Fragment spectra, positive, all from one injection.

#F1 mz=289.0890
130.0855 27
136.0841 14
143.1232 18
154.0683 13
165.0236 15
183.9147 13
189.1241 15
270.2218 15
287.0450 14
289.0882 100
Low-mass fragments fit 130.0855 C6H12NO2+. Retention time: 93 s.

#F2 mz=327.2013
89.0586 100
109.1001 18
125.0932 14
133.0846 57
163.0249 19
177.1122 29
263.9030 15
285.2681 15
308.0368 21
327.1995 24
[M+H]+ of C14H30O8, probably heptaethylene glycol, OCCOCCOCCOCCOCCOCCOCCO. Retention time: 127 s.

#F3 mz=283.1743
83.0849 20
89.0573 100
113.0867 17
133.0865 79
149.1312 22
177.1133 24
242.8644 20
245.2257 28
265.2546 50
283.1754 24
Tentative composition C12H27O7+. Some main peaks are unassigned, so the spectrum may be mixed. Retention time: 117 s.

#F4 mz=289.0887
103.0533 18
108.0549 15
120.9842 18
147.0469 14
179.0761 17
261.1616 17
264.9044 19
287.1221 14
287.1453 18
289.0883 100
Low-mass fragments fit 108.0549 C5H6N3+, 103.0533 C8H7+. Retention time: 88 s.

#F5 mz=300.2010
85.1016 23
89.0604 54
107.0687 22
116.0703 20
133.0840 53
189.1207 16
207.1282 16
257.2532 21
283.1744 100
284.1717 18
Tentative composition C12H30NO7+. A better scan would help confirm this. Some main peaks are unassigned, so the spectrum may be mixed. Retention time: 125 s.

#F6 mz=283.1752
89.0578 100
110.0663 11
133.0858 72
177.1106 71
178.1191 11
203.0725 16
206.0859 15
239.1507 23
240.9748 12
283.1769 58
Low-mass fragments fit 133.0858 C6H13O3+. Commonly read as 133.0858 (polyethylene glycol unit), though other structures fit. Retention time: 130 s.

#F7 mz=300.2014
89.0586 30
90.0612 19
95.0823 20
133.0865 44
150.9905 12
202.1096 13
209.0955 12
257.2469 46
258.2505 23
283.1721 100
Tentative composition C12H30NO7+. A better scan would help confirm this. Retention time: 124 s.

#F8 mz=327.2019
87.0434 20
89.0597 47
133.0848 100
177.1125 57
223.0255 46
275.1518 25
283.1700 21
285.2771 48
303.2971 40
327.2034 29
Tentative composition C14H31O8+. A better scan would help confirm this. Some main peaks are unassigned, so the spectrum may be mixed. Retention time: 108 s.

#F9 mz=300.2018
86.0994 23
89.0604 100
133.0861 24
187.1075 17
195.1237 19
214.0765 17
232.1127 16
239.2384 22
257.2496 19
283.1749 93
Tentative composition C12H30NO7+. A better scan would help confirm this. Some main peaks are unassigned, so the spectrum may be mixed. Retention time: 123 s.

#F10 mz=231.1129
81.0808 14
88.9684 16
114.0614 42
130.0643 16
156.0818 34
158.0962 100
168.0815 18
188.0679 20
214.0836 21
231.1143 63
Low-mass fragments fit 158.0962 C11H12N+, 130.0643 C9H8N+. Commonly read as 130.0643 (indole methylene), though other structures fit. Retention time: 112 s.

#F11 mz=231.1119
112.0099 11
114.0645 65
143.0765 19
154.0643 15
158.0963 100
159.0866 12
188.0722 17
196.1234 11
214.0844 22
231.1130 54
Ion formula C13H15N2O2+; adduct and structure open. Retention time: 113 s.

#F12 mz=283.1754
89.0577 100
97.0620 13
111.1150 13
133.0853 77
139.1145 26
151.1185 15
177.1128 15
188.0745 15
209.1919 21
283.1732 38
Tentative composition C12H27O7+. Some main peaks are unassigned, so the spectrum may be mixed. Retention time: 118 s.

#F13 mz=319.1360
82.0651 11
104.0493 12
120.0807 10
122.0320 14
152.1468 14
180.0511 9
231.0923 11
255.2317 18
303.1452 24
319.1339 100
Low-mass fragments fit 120.0807 C8H10N+, 104.0493 C7H6N+, 82.0651 C5H8N+. Commonly read as 120.0807 (phenylalanine immonium), though other structures fit. Retention time: 117 s.

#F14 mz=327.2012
89.0584 100 C4H9O2+
133.0846 96 C6H13O3+
177.1120 29 C8H17O4+
233.0370 32
246.0450 25
260.0214 13
264.0035 17
279.9946 32
308.0248 42
327.1996 19 C14H31O8+ precursor
Tentatively heptaethylene glycol, OCCOCCOCCOCCOCCOCCOCCO (C14H30O8, [M+H]+). Estimated probability 0.56. Retention time: 134 s.
Structure candidates for C14H30O8 [M+H]+, most likely first: heptaethylene glycol, OCCOCCOCCOCCOCCOCCOCCO 0.56 | not listed 0.44

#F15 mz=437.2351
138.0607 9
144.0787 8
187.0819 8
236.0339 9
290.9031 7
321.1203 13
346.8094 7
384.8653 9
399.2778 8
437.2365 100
Tentative composition C18H38NaO10+. Another ion of the same compound would help confirm this. Retention time: 106 s.

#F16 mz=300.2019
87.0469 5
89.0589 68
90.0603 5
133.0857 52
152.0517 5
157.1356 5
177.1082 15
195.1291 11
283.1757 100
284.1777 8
Tentative composition C12H30NO7+. Retention time: 133 s.

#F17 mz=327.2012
89.0599 100 C4H9O2+
133.0850 85 C6H13O3+
171.0640 10 C8H11O4+
188.0070 10
201.0286 17
233.0372 17
239.1448 15
265.0088 13
308.0240 24
327.2047 28
Tentatively heptaethylene glycol, OCCOCCOCCOCCOCCOCCOCCO (C14H30O8, [M+H]+). Likely class: Organooxygen compounds. Estimated probability 0.56. Retention time: 132 s.
Structure candidates for C14H30O8 [M+H]+, most likely first: heptaethylene glycol, OCCOCCOCCOCCOCCOCCOCCO 0.56 | not listed 0.44

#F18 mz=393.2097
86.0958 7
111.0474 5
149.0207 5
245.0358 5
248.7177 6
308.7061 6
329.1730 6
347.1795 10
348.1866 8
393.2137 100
Losses from the precursor: CH3NO to 348.1866. Low-mass fragments fit 86.0958 C5H12N+. Commonly read as 86.0958 (leucine or isoleucine immonium), though other structures fit. Retention time: 98 s.

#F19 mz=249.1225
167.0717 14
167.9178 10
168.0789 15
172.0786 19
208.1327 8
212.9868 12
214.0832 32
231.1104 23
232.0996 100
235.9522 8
Losses from the precursor: H2O to 231.1104. Retention time: 101 s.

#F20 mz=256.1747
89.0596 43 C4H9O2+
133.0862 59 C6H13O3+
135.1022 5
151.1034 9
158.0844 6
168.0615 5
177.1076 19
195.1205 8
232.0299 5
239.1486 100 C10H23O6+
Tentative composition C10H26NO6+. Another ion of the same compound would help confirm this. Estimated probability 0.62. Retention time: 89 s.

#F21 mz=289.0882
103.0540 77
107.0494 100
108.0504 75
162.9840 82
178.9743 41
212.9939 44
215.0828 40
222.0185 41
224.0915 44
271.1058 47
Low-mass fragments fit 103.0540 C8H7+. Retention time: 95 s.

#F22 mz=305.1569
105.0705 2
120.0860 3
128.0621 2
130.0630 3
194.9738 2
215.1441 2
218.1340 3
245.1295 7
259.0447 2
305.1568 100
Tentative composition C12H26NaO7+. Another ion of the same compound would help confirm this. Retention time: 94 s.

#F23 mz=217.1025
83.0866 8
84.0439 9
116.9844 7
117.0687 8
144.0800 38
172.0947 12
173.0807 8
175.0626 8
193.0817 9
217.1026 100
No annotation. Retention time: 106 s.

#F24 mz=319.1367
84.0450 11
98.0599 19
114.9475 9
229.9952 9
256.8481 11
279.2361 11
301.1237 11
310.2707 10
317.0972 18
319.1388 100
Low-mass fragments fit 98.0599 C5H8NO+. Retention time: 92 s.

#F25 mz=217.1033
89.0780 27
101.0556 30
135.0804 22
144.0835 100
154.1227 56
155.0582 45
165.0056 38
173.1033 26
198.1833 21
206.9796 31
No confident match or formula. Retention time: 106 s.

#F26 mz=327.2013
89.0591 100 C4H9O2+
103.0365 16
133.0852 97 C6H13O3+
177.1106 35 C8H17O4+
233.0314 19
246.0442 23
261.0320 27
279.9955 32
308.0243 33
327.2010 24 C14H31O8+ precursor
Tentatively heptaethylene glycol, OCCOCCOCCOCCOCCOCCOCCO (C14H30O8, [M+H]+). Estimated probability 0.67. Retention time: 133 s.
Structure candidates for C14H30O8 [M+H]+, most likely first: heptaethylene glycol, OCCOCCOCCOCCOCCOCCOCCO 0.67 | not listed 0.33

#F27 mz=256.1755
89.0588 35 C4H9O2+
107.0689 6 C4H11O3+
133.0852 59 C6H13O3+
135.0515 4
151.0968 7 C6H15O4+
177.1109 20 C8H17O4+
195.1234 5
210.0642 4
221.1336 5
239.1494 100
Tentative composition C10H26NO6+. Another ion of the same compound would help confirm this. Estimated probability 0.88. Retention time: 91 s.

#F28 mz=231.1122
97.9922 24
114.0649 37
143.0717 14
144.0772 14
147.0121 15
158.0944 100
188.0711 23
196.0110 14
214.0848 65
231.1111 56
C13H15N2O2+; most likely C13H14N2O2 as [M+H]+. No structure assigned. Some main peaks are unassigned, so the spectrum may be mixed. Retention time: 113 s.

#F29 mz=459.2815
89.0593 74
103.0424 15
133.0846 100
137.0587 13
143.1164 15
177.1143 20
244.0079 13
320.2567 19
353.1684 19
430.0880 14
Tentative composition C20H43O11+. A better scan would help confirm this. Some main peaks are unassigned, so the spectrum may be mixed. Retention time: 128 s.

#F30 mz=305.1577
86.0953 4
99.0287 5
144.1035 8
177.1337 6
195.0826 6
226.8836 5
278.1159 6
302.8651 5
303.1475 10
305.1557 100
No confident match or formula. Retention time: 107 s.

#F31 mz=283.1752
89.0591 100 C4H9O2+
90.0624 5
97.0992 10
126.0926 5
133.0856 74 C6H13O3+
177.1116 22 C8H17O4+
184.0718 6
239.1459 5
250.0007 6
283.1778 14
Tentatively Hexaethylene glycol, OCCOCCOCCOCCOCCOCCO (C12H26O7, [M+H]+). A better scan would help confirm this. Estimated probability 0.52. Retention time: 131 s.
Structure candidates for C12H26O7 [M+H]+, most likely first: Hexaethylene glycol, OCCOCCOCCOCCOCCOCCO 0.52 | not listed 0.48

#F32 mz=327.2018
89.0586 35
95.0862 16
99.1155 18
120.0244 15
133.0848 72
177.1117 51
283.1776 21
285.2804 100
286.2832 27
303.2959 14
Tentative composition C14H31O8+. Some main peaks are unassigned, so the spectrum may be mixed. Retention time: 128 s.

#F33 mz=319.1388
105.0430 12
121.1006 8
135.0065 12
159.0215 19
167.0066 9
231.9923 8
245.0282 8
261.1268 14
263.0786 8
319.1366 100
Low-mass fragments fit 121.1006 C9H13+. Retention time: 93 s.

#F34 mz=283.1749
89.0591 100 C4H9O2+
96.0816 16
97.0991 15
128.0843 10
133.0848 81 C6H13O3+
134.0853 10
177.1146 38
195.1339 11
249.0750 10
283.1750 26 C12H27O7+ precursor
Tentatively Hexaethylene glycol, OCCOCCOCCOCCOCCOCCO (C12H26O7, [M+H]+). Likely class: Organooxygen compounds. Estimated probability 0.56. Retention time: 130 s.
Structure candidates for C12H26O7 [M+H]+, most likely first: Hexaethylene glycol, OCCOCCOCCOCCOCCOCCO 0.56 | not listed 0.44

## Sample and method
Source: Homo sapiens
Mass spectrometer: maXis
Study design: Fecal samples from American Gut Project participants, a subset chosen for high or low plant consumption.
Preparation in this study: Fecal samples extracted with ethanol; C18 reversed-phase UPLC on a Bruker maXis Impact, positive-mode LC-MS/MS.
Method: C18 RP-UPLC, Bruker maXis Impact, positive mode
Material: feces
Extract: ethanol
Study: AGP high/low plant consumption subset
